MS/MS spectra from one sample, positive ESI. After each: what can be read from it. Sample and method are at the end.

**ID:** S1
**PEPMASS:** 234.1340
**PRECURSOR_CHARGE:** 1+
[85.065,991][C5H9O+] [95.049,83][C6H7O+] [121.065,318][C8H9O+] [123.081,131][C8H11O+] [124.084,332] [127.076,999][C7H11O2+]
[151.076,160][C9H11O2+] [152.079,764] [184.105,79] [202.086,61]
ID: Tentative composition C10H20NO5+. Retention 6.1 min.

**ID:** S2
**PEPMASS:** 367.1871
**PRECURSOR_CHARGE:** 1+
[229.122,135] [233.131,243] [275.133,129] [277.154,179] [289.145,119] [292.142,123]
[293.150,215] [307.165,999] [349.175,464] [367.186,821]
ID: Probably not a sample metabolite as such: calcium adduct ion, CaC15H32N2O4Na+. Retention 7.5 min.

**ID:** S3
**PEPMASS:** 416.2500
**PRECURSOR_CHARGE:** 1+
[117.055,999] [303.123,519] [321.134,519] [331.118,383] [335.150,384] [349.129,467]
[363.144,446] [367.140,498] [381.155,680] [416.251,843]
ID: The ion is C17H38NO10+. Some main peaks are unassigned, so the spectrum may be mixed. Retention 5.3 min.

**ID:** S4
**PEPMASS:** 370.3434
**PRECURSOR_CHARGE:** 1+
[101.060,52][C5H9O2+] [156.139,634][C9H18NO+] [184.170,465][C11H22NO+] [198.186,56][C12H24NO+] [275.129,49] [293.139,59]
[321.135,76] [335.150,40] [353.161,47] [370.344,999][C21H44N3O2+ (precursor)]
ID: Likely formula C21H43N3O2 ([M+H]+, ion C21H44N3O2+). Retention 7.5 min.

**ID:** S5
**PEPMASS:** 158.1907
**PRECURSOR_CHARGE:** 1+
[85.101,33][C6H13+] [97.008,28] [98.060,22] [102.128,218][C6H16N+] [106.992,31] [124.028,10]
[125.003,58] [130.065,10] [143.073,15] [158.191,999][C10H24N+ (precursor)]
ID: Likely formula C10H23N ([M+H]+, ion C10H24N+). A better scan would help confirm this. Retention 5.1 min.
Ranked candidates for C10H23N [M+H]+: Decylamine, CCCCCCCCCCN (0.23); none of these (0.77)

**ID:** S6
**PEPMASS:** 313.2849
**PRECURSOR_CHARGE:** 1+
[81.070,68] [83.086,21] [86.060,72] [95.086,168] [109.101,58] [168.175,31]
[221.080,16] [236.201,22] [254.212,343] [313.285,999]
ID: Mass differences fit C3H9N to 254.212. Fragments with one fitting formula: 168.175 C11H22N+, 109.101 C8H13+, 95.086 C7H11+, 86.060 C4H8NO+, 83.086 C6H11+, 81.070 C6H9+. Formula candidates: C18H37N2O2+, score 0.29. Retention 7.0 min.

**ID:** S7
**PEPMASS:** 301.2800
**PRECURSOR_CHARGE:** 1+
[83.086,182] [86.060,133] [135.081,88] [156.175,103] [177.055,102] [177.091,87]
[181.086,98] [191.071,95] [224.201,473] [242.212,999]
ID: Fragments with one fitting formula: 86.060 C4H8NO+, 83.086 C6H11+. Retention 6.7 min.

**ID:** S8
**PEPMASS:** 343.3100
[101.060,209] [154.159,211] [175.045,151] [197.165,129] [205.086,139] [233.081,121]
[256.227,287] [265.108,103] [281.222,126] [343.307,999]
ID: Fragments with one fitting formula: 154.159 C10H20N+, 101.060 C5H9O2+. Retention 6.2 min.

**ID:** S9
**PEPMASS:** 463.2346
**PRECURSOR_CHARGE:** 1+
[102.055,213][C4H8NO2+] [130.065,626][C9H8N+] [160.076,481][C10H10NO+] [170.060,330][C11H8NO+] [245.092,856][C13H13N2O3+] [247.109,261][C13H15N2O3+]
[273.087,101][C14H13N2O4+] [275.103,999][C14H15N2O4+] [376.165,108] [404.161,292][C23H22N3O4+]
ID: Tentative composition C26H31N4O4+. Retention 6.1 min.

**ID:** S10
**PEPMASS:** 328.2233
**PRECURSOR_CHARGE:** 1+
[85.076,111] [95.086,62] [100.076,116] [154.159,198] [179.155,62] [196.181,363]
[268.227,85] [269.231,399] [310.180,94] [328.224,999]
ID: Mass differences fit C5H8O4 to 196.181. Fragments with one fitting formula: 154.159 C10H20N+, 100.076 C5H10NO+, 95.086 C7H11+, 85.076 C4H9N2+. Retention 7.0 min.

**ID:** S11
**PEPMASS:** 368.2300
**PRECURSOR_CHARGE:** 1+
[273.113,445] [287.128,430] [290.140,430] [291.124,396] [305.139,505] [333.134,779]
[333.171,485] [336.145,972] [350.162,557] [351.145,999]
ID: Unassigned. Retention 5.6 min.

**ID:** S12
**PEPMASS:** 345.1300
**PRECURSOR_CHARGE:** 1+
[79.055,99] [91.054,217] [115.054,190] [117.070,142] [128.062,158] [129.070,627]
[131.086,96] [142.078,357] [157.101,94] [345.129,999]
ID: Fragments with one fitting formula: 157.101 C12H13+, 131.086 C10H11+, 129.070 C10H9+, 117.070 C9H9+, 115.054 C9H7+, 91.054 C7H7+, 79.055 C6H7+. Often a marker: 91.054 (benzyl or tropylium); isomers are possible. Retention 6.9 min.

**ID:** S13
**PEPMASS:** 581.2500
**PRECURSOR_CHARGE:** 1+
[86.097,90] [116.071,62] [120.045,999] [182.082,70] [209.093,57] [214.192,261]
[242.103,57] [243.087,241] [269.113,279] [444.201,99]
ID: Fragments with one fitting formula: 116.071 C5H10NO2+, 86.097 C5H12N+. Retention 5.2 min.

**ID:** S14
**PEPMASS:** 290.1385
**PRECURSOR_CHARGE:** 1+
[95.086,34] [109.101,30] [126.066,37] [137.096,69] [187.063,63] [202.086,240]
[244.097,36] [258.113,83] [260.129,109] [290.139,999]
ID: Mass differences fit CH2O to 260.129, CH4O to 258.113, C2H6O to 244.097. Formula candidates: C16H20NO4+, score 0.56. The first would be C16H19NO4 as [M+H]+. If C16H20NO4+: fragment formulas: 260.129 C15H18NO3+, 258.113 C15H16NO3+, 244.097 C14H14NO3+, 202.086 C12H12NO2+, 137.096 C9H13O+, 109.101 C8H13+, 95.086 C7H11+. Retention 5.2 min.

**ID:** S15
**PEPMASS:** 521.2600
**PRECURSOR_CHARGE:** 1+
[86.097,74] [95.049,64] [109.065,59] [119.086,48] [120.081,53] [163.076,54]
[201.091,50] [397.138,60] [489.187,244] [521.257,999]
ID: Fragments with one fitting formula: 120.081 C8H10N+, 119.086 C9H11+, 109.065 C7H9O+, 95.049 C6H7O+, 86.097 C5H12N+. Often a marker: 120.081 (phenylalanine immonium), 86.097 (leucine or isoleucine immonium); isomers are possible. Retention 6.3 min.

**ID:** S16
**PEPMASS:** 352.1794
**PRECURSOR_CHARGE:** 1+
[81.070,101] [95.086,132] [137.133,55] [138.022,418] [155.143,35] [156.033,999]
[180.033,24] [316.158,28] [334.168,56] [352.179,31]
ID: Formula candidates: C15H30NO6S+, score 0.84. The first would be C15H29NO6S as [M+H]+. If C15H30NO6S+: fragments: 334.168 C15H28NO5S+, 156.033 C3H10NO4S+, 138.022 C3H8NO3S+, 137.133 C10H17+, 95.086 C7H11+, 81.070 C6H9+. Retention 6.6 min.

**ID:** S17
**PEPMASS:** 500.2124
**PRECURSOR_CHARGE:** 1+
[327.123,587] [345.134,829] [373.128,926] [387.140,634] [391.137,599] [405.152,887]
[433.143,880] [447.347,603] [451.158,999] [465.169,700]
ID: The ion is C23H34NO11+. Retention 6.8 min.

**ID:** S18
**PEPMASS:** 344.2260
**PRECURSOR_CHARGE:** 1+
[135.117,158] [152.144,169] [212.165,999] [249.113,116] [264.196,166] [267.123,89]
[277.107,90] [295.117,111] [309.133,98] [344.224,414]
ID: Formula candidates: C18H34NO3S+, score 0.57. The first would be C18H33NO3S as [M+H]+. If C18H34NO3S+: peaks explained: 264.196 C16H26NO2+, 212.165 C12H22NO2+, 152.144 C10H18N+, 135.117 C10H15+. Retention 6.1 min.

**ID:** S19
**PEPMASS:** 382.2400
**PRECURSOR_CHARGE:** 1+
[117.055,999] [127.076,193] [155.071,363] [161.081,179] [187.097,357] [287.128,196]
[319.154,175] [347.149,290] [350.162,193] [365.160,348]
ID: Fragments with one fitting formula: 161.081 C7H13O4+, 155.071 C8H11O3+, 127.076 C7H11O2+, 117.055 C5H9O3+. Retention 6.6 min.

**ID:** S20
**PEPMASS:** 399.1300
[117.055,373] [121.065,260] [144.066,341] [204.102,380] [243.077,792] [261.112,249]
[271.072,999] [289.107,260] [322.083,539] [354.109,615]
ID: Mass differences fit CH3NO to 354.109. Formula candidates: C19H19N4O6+, score 0.50. The first would be C19H18N4O6 as [M+H]+. If C19H19N4O6+: fragments: 354.109 C18H16N3O5+, 322.083 C17H12N3O4+, 289.107 C16H17O5+, 271.072 C14H11N2O4+, 261.112 C15H17O4+, 243.077 C13H11N2O3+, 204.102 C12H14NO2+, 144.066 C6H10NO3+, 121.065 C8H9O+, 117.055 C5H9O3+. Retention 6.8 min.

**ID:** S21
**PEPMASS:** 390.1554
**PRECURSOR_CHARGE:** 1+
[148.076,151][C9H10NO+] [207.089,125][C11H13NO3+•] [221.117,142][C13H17O3+] [263.091,128][C14H15O5+] [281.102,146][C14H17O6+] [295.118,138][C15H19O6+]
[313.128,125][C15H21O7+] [323.112,124] [341.123,137] [390.155,999][C20H24NO7+ (precursor)]
ID: Tentative composition C20H24NO7+. Retention 6.2 min.

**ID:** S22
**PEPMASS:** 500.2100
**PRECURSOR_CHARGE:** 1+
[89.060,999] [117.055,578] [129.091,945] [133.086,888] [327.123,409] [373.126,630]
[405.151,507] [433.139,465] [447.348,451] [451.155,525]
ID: Fragments with one fitting formula: 133.086 C6H13O3+, 129.091 C7H13O2+, 117.055 C5H9O3+, 89.060 C4H9O2+. Often a marker: 133.086 (polyethylene glycol unit), 89.060 (polyethylene glycol unit); isomers are possible. Retention 7.2 min.

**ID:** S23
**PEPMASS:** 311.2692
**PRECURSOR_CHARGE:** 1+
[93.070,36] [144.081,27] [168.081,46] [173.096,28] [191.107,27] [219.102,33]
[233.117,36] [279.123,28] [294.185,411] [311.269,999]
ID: Fragments with one fitting formula: 93.070 C7H9+. Retention 7.1 min.

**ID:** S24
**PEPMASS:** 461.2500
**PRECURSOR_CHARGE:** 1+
[197.133,999][C15H17+] [215.143,346][C15H19O+] [221.154,411][C14H21O2+] [233.110,455] [253.195,941][C19H25+] [281.190,424][C20H25O+]
[289.172,702] [295.238,692][C17H31N2O2+] [299.201,356][C20H27O2+] [335.178,515]
ID: Likely formula C21H36N2O9 ([M+H]+, ion C21H37N2O9+). A better scan would help confirm this. Retention 7.5 min.

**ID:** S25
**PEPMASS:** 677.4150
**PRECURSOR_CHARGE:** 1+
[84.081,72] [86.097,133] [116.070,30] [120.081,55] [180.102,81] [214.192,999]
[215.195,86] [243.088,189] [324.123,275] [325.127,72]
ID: Fragments with one fitting formula: 120.081 C8H10N+, 86.097 C5H12N+, 84.081 C5H10N+. Retention 5.2 min.

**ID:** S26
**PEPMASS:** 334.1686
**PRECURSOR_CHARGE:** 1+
[99.081,970][C6H11O+] [102.055,252][C4H8NO2+] [119.016,165][C4H7O2S+] [121.101,102][C9H13+] [134.027,246][C4H8NO2S+] [167.107,999][C10H15O2+]
[181.123,463][C11H17O2+] [242.082,176] [316.158,115][C15H26NO4S+] [334.166,117][C15H28NO5S+ (precursor)]
ID: Tentative composition C15H28NO5S+. Retention 6.1 min.

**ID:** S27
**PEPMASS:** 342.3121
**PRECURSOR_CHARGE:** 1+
[128.107,925][C7H14NO+] [198.185,100][C12H24NO+] [247.134,58] [250.108,141] [265.108,57] [293.138,67]
[307.154,151] [310.129,78] [325.164,112] [342.312,999][C19H40N3O2+ (precursor)]
ID: Tentative composition C19H40N3O2+. Retention 6.4 min.

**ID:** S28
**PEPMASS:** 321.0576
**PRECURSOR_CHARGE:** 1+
[88.039,114][C3H6NO2+] [90.055,143][C3H8NO2+] [130.032,92][C5H8NOS+] [152.035,151][C7H6NO3+] [156.012,775][C6H6NO2S+] [158.027,999][C6H8NO2S+]
[184.007,792][C7H6NO3S+] [204.015,379][C7H10NO2S2+] [213.033,137][C8H9N2O3S+] [273.054,684][C10H13N2O5S+]
ID: Likely formula C11H16N2O5S2 ([M+H]+, ion C11H17N2O5S2+). Retention 5.4 min.

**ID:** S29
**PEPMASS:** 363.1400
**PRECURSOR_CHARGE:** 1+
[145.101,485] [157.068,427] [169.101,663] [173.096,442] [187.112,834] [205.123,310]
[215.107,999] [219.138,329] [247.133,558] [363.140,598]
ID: Fragments with one fitting formula: 169.101 C13H13+, 145.101 C11H13+. Retention 5.7 min.

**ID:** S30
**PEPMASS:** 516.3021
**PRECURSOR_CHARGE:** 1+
[117.055,999][C5H9O3+] [161.081,128][C7H13O4+] [343.118,117] [403.136,145] [421.154,132] [449.144,147]
[463.152,107] [467.160,104] [481.169,151] [516.298,380][C22H46NO12+ (precursor)]
ID: Tentative composition C22H46NO12+. The call may need more than this one scan. Retention 5.4 min.

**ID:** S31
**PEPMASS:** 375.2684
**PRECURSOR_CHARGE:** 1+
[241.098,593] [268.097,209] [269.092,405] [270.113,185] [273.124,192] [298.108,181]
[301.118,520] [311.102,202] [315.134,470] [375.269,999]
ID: Unassigned. Retention 6.2 min.

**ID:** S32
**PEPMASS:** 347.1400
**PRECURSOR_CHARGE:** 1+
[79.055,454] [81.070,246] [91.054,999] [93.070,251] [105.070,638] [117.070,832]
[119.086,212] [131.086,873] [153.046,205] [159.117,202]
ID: Fragments with one fitting formula: 159.117 C12H15+, 131.086 C10H11+, 119.086 C9H11+, 117.070 C9H9+, 105.070 C8H9+, 93.070 C7H9+, 91.054 C7H7+, 81.070 C6H9+, 79.055 C6H7+. Often a marker: 91.054 (benzyl or tropylium); isomers are possible. Formula candidates: C21H19N2O3+, score 0.30; C18H20FN2O4+, score 0.27. Retention 6.7 min.

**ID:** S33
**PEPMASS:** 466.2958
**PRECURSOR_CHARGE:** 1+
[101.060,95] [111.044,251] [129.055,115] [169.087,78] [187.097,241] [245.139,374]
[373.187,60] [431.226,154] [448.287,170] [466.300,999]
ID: Fragments with one fitting formula: 129.055 C6H9O3+, 111.044 C6H7O2+, 101.060 C5H9O2+. Retention 7.3 min.

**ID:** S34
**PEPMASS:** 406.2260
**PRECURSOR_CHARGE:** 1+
[85.101,415][C6H13+] [86.097,418][C5H12N+] [111.044,336][C6H7O2+] [113.096,779][C7H13O+] [120.081,325][C8H10N+] [155.107,349][C9H15O2+]
[221.154,999][C14H21O2+] [239.164,319][C14H23O3+] [253.180,383][C15H25O3+] [406.225,437][C19H36NO6S+ (precursor)]
ID: Likely formula C19H35NO6S ([M+H]+, ion C19H36NO6S+). Retention 6.6 min.

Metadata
Source given for the study: environmental samples
MS platform: Q Exactive
Material: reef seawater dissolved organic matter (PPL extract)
Extract: solid-phase extraction (PPL)
Setting: coral reef, Moorea
Data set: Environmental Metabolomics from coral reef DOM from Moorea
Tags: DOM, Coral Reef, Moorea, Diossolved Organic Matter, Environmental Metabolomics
